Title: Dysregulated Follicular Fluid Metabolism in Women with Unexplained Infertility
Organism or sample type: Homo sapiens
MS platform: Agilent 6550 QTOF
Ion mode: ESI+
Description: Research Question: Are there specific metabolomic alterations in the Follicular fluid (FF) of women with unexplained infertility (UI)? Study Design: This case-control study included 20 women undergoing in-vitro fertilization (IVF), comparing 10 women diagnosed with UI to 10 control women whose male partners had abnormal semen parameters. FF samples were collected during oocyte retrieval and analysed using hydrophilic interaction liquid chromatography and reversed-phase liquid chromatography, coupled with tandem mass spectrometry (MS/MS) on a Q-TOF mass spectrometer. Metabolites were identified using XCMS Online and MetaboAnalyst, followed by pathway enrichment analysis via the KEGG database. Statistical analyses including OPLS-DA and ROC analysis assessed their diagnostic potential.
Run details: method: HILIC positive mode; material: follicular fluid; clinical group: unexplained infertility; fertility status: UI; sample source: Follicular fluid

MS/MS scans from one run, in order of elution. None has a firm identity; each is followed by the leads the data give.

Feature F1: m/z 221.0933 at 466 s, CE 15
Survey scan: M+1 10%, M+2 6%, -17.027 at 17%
102.053(100) [C4H8NO2+], 221.094(89) [C8H17N2O3S+ precursor], 112.098(86), 216.084(80), 170.079(74) [C8H12NO3+ (loss of H5NS)], 143.057(65), 112.038(61) [C5H6NO2+], 188.090(46), 192.054(38), 132.064(38) [C5H10NO3+ (loss of C3H7NS)], 127.038(35) [C6H7O3+ (loss of C2H10N2S)], 159.074(33), 159.046(32) [C7H11O2S+ (loss of CH6N2O)], 116.069(29) [C5H10NO2+]
Which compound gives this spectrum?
[M+H-H2O]+ of C8H18N2O4S, probably 4-(2-Hydroxyethyl)-1-piperazineethanesulfonic acid, O=S(=O)(O)CCN1CCN(CCO)CC1. Another ion of the same compound would help confirm this.

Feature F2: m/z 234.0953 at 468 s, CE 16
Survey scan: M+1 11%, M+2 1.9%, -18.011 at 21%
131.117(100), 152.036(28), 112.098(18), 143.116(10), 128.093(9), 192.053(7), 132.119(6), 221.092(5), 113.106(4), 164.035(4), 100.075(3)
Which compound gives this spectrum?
Ion formula C9H16NO6+; adduct and structure open. Another ion of the same compound would help confirm this. Some main peaks are unassigned, so the spectrum may be mixed.

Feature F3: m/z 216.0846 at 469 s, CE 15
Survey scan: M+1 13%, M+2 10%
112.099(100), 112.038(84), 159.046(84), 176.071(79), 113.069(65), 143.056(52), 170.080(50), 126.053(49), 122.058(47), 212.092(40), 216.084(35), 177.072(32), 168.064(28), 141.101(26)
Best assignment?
Best ion formula, uncertain: C9H14NO5+. A better scan would help confirm this. Some main peaks are unassigned, so the spectrum may be mixed.

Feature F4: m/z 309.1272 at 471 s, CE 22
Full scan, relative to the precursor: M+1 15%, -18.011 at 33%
261.086(100), 130.049(69) [C5H8NO3+], 208.059(40) [C10H10NO4+], 225.084(16), 142.049(11) [C6H8NO3+], 238.069(10) [C11H12NO5+ (loss of H9NO3)], 273.106(10) [C11H17N2O6+ (loss of 2 H2O)], 262.087(10), 157.132(9) [C8H17N2O+], 114.054(9) [C5H8NO2+], 131.052(8), 192.063(7) [C10H10NO3+], 223.973(7), 101.070(7) [C4H9N2O+]
What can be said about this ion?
Ion formula C11H21N2O8+; adduct and structure open.

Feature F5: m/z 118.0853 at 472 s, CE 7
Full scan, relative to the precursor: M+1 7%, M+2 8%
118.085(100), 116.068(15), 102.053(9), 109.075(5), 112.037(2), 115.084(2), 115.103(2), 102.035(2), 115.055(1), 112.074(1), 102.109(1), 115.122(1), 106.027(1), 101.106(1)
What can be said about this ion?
Ion formula C5H12NO2+; adduct and structure open. A better scan would help confirm this.

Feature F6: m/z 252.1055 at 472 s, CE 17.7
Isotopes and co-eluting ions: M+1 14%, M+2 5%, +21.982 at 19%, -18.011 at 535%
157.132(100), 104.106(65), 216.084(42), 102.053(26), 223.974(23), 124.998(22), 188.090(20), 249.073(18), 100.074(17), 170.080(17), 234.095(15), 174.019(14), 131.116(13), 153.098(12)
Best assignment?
Ion formula C9H18NO7+; adduct and structure open. A better scan would help confirm this.

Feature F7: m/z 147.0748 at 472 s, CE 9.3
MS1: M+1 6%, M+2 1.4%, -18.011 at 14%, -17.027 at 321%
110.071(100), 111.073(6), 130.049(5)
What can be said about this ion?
Best ion formula, uncertain: C5H11N2O3+. Another ion of the same compound would help confirm this. Some main peaks are unassigned, so the spectrum may be mixed.

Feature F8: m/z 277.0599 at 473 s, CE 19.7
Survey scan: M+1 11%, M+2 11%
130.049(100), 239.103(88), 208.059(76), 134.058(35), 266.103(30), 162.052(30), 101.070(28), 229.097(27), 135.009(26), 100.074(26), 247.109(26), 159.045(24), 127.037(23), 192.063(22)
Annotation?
Best ion formula, uncertain: C8H18KN2O4S+. Another ion of the same compound would help confirm this.
